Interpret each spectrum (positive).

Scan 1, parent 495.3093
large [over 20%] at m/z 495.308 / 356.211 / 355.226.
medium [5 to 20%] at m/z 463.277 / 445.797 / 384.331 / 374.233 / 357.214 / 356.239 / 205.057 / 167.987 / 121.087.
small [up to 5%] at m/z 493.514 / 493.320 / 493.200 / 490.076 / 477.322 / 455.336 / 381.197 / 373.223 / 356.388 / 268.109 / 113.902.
Ion C29H44NaO5+, likely [M+Na]+ of C29H44O5; structure open. This scan alone may not settle the call. RT 480 s.

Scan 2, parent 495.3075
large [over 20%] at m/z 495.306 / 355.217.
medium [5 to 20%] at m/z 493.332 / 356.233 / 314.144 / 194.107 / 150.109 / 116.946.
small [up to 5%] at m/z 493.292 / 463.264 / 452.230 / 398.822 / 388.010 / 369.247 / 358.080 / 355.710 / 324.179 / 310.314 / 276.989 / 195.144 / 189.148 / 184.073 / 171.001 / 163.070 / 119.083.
Best ion formula, uncertain: C29H44NaO5+. This scan alone may not settle the call. RT 480 s.

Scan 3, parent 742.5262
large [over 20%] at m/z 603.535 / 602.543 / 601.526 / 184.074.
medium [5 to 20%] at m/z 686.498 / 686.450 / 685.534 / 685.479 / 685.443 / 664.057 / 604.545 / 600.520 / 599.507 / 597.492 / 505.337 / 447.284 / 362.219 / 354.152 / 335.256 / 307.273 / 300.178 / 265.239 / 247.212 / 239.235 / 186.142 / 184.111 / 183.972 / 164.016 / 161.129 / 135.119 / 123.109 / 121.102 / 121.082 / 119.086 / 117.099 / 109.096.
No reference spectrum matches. No confident formula. Fragments with one fitting formula: 121.102 C9H13+, 119.086 C9H11+. RT 520 s.

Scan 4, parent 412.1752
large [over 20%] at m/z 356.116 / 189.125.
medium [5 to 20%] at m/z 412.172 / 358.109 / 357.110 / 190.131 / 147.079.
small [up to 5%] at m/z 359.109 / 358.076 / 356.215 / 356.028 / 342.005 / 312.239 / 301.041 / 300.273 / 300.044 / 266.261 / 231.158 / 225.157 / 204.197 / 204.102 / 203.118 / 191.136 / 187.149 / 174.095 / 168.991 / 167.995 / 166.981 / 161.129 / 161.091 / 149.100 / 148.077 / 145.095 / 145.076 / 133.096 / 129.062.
Likely metal adduct ion. RT 495 s.

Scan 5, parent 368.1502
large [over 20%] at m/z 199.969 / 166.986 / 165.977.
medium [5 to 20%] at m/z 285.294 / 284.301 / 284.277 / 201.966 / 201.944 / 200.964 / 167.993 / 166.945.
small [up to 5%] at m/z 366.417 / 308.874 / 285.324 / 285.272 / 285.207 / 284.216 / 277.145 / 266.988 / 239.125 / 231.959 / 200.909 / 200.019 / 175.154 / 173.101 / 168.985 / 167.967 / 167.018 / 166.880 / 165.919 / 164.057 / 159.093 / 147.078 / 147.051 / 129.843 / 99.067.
Fragment formulas: 167.993 C7H6NS2+, 165.977 C7H4NS2+. Best ion formula, uncertain: C19H30NS3+. Much of the strong signal is not assigned to this ion. RT 521 s.

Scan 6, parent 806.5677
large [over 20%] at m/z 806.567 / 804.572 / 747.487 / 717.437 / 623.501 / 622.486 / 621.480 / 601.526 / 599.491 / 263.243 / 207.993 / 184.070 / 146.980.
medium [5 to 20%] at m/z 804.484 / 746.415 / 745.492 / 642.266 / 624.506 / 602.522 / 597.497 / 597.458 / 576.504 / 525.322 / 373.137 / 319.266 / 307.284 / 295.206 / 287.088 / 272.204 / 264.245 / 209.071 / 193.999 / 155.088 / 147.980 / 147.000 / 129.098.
Peaks explained: 621.480 C34H70O7P+, 602.522 C35H73NO4P+, 597.497 C36H70O4P+, 295.206 C21H27O+. Best ion formula, uncertain: C46H81NO8P+. RT 465 s.

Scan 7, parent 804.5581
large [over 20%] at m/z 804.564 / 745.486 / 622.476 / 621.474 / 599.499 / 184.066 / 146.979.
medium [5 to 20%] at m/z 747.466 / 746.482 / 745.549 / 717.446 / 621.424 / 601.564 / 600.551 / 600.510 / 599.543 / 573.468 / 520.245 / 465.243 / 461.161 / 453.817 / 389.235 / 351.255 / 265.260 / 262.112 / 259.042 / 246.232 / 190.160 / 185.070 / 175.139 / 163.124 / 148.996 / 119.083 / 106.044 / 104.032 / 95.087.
Best ion formula, uncertain: C46H79NO8P+. This scan alone may not settle the call. RT 503 s.

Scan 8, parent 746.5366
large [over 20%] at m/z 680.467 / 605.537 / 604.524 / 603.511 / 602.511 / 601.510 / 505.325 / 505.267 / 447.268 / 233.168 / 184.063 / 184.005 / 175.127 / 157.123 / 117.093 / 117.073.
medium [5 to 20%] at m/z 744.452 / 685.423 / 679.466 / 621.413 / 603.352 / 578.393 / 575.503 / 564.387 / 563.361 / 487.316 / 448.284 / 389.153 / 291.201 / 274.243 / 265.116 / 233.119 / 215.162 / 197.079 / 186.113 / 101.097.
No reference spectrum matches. No confident formula. Fragments with one fitting formula: 157.123 C9H17O2+, 101.097 C6H13O+. RT 518 s.

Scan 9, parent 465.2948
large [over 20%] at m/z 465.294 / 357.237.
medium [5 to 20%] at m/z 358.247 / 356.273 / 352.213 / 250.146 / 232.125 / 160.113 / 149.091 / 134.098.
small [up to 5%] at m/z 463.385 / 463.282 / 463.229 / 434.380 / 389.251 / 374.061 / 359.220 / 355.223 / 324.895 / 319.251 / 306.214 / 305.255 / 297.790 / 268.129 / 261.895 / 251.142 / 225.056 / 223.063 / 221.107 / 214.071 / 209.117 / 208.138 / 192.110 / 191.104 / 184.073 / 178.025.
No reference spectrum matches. Ranked ion formulas (unconfirmed): C25H41N2O6+ (score 0.28, explains 91%). Fragments with one fitting formula: 160.113 C11H14N+, 149.091 C5H13N2O3+. RT 477 s.

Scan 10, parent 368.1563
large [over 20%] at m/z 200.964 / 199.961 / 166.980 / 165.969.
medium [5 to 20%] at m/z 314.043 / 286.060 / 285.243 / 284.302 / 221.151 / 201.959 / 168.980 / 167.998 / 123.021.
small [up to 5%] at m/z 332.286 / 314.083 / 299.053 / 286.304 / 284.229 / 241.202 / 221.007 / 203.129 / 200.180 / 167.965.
Best ion formula, uncertain: C19H30NS3+. This scan alone may not settle the call. Much of the strong signal is not assigned to this ion. RT 521 s.

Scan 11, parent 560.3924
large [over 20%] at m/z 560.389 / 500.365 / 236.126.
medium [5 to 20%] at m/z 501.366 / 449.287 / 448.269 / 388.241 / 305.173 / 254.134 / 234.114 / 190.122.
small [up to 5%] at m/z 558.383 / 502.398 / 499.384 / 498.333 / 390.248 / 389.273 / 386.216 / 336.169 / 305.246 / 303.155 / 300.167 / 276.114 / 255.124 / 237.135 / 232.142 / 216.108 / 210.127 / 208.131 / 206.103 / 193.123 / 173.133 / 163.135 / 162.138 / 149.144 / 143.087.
Ion C31H55NNaO6+, likely [M+Na]+ of C31H55NO6; structure open. This scan alone may not settle the call. RT 505 s.

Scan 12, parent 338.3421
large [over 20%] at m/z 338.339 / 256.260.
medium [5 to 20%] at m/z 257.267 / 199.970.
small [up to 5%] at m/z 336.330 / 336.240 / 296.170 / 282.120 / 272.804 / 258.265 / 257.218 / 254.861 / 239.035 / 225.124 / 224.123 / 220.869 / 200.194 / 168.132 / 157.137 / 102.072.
Ion formula C22H44NO+; adduct and structure open. This scan alone may not settle the call. Much of the strong signal is not assigned to this ion. RT 497 s.

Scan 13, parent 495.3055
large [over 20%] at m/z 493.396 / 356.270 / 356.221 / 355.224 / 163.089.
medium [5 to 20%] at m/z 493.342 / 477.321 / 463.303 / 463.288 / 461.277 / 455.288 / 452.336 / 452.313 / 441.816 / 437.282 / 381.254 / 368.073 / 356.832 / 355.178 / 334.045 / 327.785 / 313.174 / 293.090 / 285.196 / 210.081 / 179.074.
Best ion formula, uncertain: C29H44NaO5+. This scan alone may not settle the call. RT 478 s.

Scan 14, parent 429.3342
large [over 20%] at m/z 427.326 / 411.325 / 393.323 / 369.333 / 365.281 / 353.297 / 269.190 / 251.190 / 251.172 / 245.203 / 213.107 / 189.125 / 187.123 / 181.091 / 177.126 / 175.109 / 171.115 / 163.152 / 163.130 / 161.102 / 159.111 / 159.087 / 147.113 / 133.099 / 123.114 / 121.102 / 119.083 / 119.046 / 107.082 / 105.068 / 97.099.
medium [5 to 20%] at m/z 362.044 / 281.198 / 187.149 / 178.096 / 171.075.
Fragment formulas: 411.325 C28H43O2+, 365.281 C26H37O+, 269.190 C19H25O+, 177.126 C12H17O+, 171.115 C13H15+, 121.102 C9H13+. Best ion formula, uncertain: C28H45O3+. Much of the strong signal is not assigned to this ion. RT 491 s.

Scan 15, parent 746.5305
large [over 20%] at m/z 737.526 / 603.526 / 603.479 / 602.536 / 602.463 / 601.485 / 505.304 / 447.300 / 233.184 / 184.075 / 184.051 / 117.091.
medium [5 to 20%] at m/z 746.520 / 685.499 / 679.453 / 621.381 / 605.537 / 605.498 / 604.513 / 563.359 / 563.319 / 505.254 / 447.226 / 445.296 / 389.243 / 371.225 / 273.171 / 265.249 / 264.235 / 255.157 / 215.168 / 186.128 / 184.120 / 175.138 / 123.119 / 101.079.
Assigned ions: 602.536 C35H72NO6+, 601.485 C38H65O5+, 117.091 C6H13O2+. A weak lead: PC 32:2;O, C40H76NO9P, [M+H]+. RT 517 s.

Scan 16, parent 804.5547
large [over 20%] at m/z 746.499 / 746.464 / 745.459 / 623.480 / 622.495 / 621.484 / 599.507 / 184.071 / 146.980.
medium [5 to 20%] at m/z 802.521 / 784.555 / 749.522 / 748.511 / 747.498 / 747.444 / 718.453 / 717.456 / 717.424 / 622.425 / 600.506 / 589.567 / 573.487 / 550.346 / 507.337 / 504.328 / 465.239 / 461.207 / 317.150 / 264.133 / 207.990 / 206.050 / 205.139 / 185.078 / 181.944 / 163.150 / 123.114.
Main product ions: 622.425 C35H61NO6P+, 465.239 C25H38O6P+. Best ion formula, uncertain: C46H79NO8P+. Class: Glycerophospholipids. RT 501 s.

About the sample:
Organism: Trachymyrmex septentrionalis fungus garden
Mass spectrometer: maXis
Latitude and longitude as deposited: 33.08 N, 81.77 W
Material: fungus garden
Method: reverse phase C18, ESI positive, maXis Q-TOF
Extract: dichloromethane-methanol 2:1
Study: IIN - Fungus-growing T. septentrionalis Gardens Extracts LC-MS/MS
